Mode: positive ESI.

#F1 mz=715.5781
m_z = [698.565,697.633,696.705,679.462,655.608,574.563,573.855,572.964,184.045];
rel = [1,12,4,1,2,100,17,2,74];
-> Likely the lipid PE-Cer 38:2;O2 (C40H79N2O6P, [M+H]+). It comes off at 17.9 min.

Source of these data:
Species: Homo sapiens
Acquired on: LTQ Orbitrap Velos
This injection: time: 24 h; treatment: mock infection; material: cells; strain: HEK293T-ACE2
Dataset: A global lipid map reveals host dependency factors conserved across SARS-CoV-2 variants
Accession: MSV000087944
